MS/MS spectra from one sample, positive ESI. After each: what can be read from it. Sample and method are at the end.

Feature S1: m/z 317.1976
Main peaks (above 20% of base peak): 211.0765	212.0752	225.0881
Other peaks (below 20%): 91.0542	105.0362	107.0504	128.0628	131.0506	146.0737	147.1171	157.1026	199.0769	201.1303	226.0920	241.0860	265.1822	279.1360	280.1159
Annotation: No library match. Formula: undetermined. By mass alone: 147.1171 C11H15+, 91.0542 C7H7+. RT = 204 s

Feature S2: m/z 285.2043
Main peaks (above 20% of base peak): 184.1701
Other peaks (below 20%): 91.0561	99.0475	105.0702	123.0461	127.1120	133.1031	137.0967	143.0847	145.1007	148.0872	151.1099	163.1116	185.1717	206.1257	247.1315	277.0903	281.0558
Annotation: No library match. Formula: undetermined. RT = 199 s

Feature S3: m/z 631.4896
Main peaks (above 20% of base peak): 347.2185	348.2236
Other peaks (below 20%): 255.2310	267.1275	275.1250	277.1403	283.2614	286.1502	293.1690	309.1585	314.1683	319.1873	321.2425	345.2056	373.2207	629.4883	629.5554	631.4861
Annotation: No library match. Tentative formulas, best first: C34H67N2O8+, score 0.16. RT = 589 s

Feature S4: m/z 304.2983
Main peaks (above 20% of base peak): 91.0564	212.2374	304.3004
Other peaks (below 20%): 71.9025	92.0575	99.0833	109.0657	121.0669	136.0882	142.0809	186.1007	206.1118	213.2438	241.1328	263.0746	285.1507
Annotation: Composition C21H38N+; not identified further. This scan alone may not settle the call. Much of the strong signal is not assigned to this ion. RT = 342 s

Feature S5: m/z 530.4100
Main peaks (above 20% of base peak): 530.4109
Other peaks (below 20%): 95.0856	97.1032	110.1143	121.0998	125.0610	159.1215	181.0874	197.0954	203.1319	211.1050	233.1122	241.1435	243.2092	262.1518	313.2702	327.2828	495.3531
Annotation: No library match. Formula: undetermined. By mass alone: 95.0856 C7H11+. RT = 473 s

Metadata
Source: Homo sapiens
Instrument: maXis
Preparation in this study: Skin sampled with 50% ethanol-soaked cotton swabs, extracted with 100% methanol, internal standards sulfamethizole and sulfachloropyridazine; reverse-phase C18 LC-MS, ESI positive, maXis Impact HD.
Sample metadata: treatment: immunosuppressant therapy after organ transplant; clinical group: transplant recipients, chronic illness; method: reverse phase C18, ESI positive, maXis Impact HD; side: Right; extract: methanol 100%; time: clinic visit; material: hand skin swab
Data set: ImmunosuppressantStudy Skin mzXML PUBLIC
